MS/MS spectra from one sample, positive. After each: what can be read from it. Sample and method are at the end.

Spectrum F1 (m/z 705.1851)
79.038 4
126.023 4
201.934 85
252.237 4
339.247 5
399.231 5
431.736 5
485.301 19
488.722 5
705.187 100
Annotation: Composition C27H38NaO20+; not identified further. This scan alone may not settle the call. Much of the strong signal is not assigned to this ion. Eluted at 17 s.

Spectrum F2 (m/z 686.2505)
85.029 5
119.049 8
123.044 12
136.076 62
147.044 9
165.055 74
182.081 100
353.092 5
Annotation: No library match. No formula scored well. Low-mass fragments fit 136.076 C8H10NO+, 123.044 C7H7O2+. Possible markers: 136.076 (tyrosine immonium). Eluted at 23 s.

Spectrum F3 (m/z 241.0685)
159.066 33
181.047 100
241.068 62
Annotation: [M+Na]+ of C9H14O6; best candidate, uncertain: triacetin, CC(=O)OCC(COC(C)=O)OC(C)=O. Eluted at 2 s.
Structure candidates for C9H14O6 [M+Na]+, most likely first: triacetin, CC(=O)OCC(COC(C)=O)OC(C)=O (0.55); dimethyl 3-acetyloxypentanedioate, COC(=O)CC(CC(=O)OC)OC(C)=O (0.07); not listed (0.38)
Peak formulas, by exact mass: 159.066: C7H11O4+; 181.047: C7H10NaO4+; 241.068: C9H14NaO6+ (precursor)

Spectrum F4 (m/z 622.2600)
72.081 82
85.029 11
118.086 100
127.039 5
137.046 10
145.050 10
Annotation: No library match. No formula scored well. Low-mass fragments fit 145.050 C6H9O4+, 137.046 C5H5N4O+, 118.086 C5H12NO2+, 85.029 C4H5O2+, 72.081 C4H10N+. Eluted at 19 s.

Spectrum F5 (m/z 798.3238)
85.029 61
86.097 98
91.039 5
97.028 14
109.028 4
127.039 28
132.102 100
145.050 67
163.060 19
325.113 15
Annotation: Tentative composition C30H56NO23+. Eluted at 23 s.
Peak formulas, by exact mass: 85.029: C4H5O2+; 86.097: C5H12N+; 91.039: C3H7O3+; 97.028: C5H5O2+; 109.028: C6H5O2+; 127.039: C6H7O3+; 132.102: C6H14NO2+; 145.050: C6H9O4+; 163.060: C6H11O5+; 325.113: C12H21O10+

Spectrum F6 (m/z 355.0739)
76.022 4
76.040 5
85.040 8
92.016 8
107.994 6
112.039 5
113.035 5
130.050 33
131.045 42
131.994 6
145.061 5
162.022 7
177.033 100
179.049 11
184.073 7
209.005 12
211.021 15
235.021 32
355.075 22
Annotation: [M+H]+ of C10H18N4O6S2; probably Cys-Gly disulfide, NC(CSSCC(N)C(=O)NCC(=O)O)C(=O)NCC(=O)O or a near isomer. Eluted at 21 s.
Structure candidates for C10H18N4O6S2 [M+H]+, most likely first: Cys-Gly disulfide, NC(CSSCC(N)C(=O)NCC(=O)O)C(=O)NCC(=O)O (0.74); not listed (0.26)
Peak formulas, by exact mass: 76.022: C2H6NS+; 76.040: C2H6NO2+; 85.040: C3H5N2O+; 92.016: C2H6NOS+; 112.039: C5H6NO2+; 113.035: C4H5N2O2+; 130.050: C5H8NO3+; 131.045: C4H7N2O3+; 145.061: C5H9N2O3+; 162.022: C5H8NO3S+; 177.033: C5H9N2O3S+; 179.049: C5H11N2O3S+; 209.005: C5H9N2O3S2+; 211.021: C5H11N2O3S2+; 235.021: C7H11N2O3S2+; 355.075: C10H19N4O6S2+ (precursor)

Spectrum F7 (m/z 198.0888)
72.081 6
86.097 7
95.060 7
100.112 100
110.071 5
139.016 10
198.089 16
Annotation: Tentative composition C6H17NO4P+. Eluted at 20 s.
Peak formulas, by exact mass: 72.081: C4H10N+; 86.097: C5H12N+; 100.112: C6H14N+; 139.016: C3H8O4P+; 198.089: C6H17NO4P+ (precursor)

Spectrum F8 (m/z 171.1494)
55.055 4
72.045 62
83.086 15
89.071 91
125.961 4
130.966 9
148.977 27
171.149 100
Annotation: C9H19N2O+; most likely C9H18N2O as [M+H]+. No structure assigned. Eluted at 3 s.
Structure candidates for C9H18N2O [M+H]+, most likely first: 3-Cyclohexyl-1,1-dimethylurea, CN(C)C(=O)NC1CCCCC1 (0.28); not listed (0.72)
Peak formulas, by exact mass: 55.055: C4H7+; 72.045: C3H6NO+; 83.086: C6H11+; 89.071: C3H9N2O+; 171.149: C9H19N2O+ (precursor)

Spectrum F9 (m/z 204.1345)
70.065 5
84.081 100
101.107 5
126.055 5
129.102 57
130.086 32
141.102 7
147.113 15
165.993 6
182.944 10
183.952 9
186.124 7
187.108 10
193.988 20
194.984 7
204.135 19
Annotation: [M+H]+ of C8H17N3O3; probably GK dipeptide, NCCCCC(NC(=O)CN)C(=O)O or a near isomer. Eluted at 13 s.
Structure candidates for C8H17N3O3 [M+H]+, most likely first: GK dipeptide, NCCCCC(NC(=O)CN)C(=O)O (0.74); not listed (0.26)
Peak formulas, by exact mass: 70.065: C4H8N+; 84.081: C5H10N+; 101.107: C5H13N2+; 126.055: C6H8NO2+; 129.102: C6H13N2O+; 130.086: C6H12NO2+; 141.102: C7H13N2O+; 147.113: C6H15N2O2+; 186.124: C8H16N3O2+; 187.108: C8H15N2O3+; 204.135: C8H18N3O3+ (precursor)

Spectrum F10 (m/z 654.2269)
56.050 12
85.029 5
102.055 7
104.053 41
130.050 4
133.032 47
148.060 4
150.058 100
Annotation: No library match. Candidate ion formulas, none certain: C36H36N3O7S+ 0.14. Low-mass fragments fit 102.055 C4H8NO2+, 56.050 C3H6N+. Eluted at 20 s.

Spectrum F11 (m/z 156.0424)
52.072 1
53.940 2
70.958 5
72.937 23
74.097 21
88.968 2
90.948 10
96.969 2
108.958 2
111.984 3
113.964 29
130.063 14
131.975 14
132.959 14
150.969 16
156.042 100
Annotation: Reads as inorganic or metal-containing ion. This scan alone may not settle the call. Eluted at 3 s.

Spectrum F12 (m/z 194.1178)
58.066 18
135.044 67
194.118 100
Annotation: [M]+ of C11H16NO2; best candidate, uncertain: (4-carboxyphenyl)methyl-trimethylazanium, C[N+](C)(C)Cc1ccc(C(=O)O)cc1. Eluted at 2 s.
Structure candidates for C11H16NO2 [M]+, most likely first: (4-carboxyphenyl)methyl-trimethylazanium, C[N+](C)(C)Cc1ccc(C(=O)O)cc1 (0.58); (3-carboxyphenyl)methyl-trimethylazanium, C[N+](C)(C)Cc1cccc(C(=O)O)c1 (0.06); not listed (0.36)
Peak formulas, by exact mass: 58.066: C3H8N+; 135.044: C8H7O2+; 194.118: C11H16NO2+ (precursor)

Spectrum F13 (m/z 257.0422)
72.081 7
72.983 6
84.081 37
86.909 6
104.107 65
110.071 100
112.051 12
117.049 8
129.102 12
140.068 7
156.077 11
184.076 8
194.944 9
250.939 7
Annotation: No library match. No formula scored well. Low-mass fragments fit 156.077 C6H10N3O2+, 112.051 C4H6N3O+, 110.071 C5H8N3+, 72.081 C4H10N+. Possible markers: 110.071 (histidine immonium). Eluted at 14 s.

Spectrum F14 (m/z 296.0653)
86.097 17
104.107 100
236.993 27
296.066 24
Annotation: [M+K]+ of C8H20NO6P, probably Glycero-3-phosphocholine, C[N+](C)(C)CCOP(=O)([O-])OCC(O)CO. Eluted at 16 s.
Structure candidates for C8H20NO6P [M+K]+, most likely first: Glycero-3-phosphocholine, C[N+](C)(C)CCOP(=O)([O-])OCC(O)CO (0.87); not listed (0.13)
Peak formulas, by exact mass: 86.097: C5H12N+; 104.107: C5H14NO+ choline; 236.993: C5H11KO6P+; 296.066: C8H20KNO6P+ (precursor)

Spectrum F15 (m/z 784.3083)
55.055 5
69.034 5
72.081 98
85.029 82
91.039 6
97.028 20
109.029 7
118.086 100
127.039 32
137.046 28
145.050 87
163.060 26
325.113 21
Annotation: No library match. No formula scored well. Low-mass fragments fit 163.060 C6H11O5+, 145.050 C6H9O4+, 137.046 C5H5N4O+, 127.039 C6H7O3+, 118.086 C5H12NO2+, 109.029 C6H5O2+, 97.028 C5H5O2+, 91.039 C3H7O3+, 85.029 C4H5O2+, 72.081 C4H10N+, 55.055 C4H7+. Possible markers: 163.060 (hexose oxonium). Eluted at 20 s.

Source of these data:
Organism: Mus musculus
MS platform: Q Exactive
Material: liver
Extract: methanol-water (1:1)
Method: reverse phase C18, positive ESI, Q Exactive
Dataset: ABX 3D Mouse Plates 1-16
Keywords: 3DMouse
Accession: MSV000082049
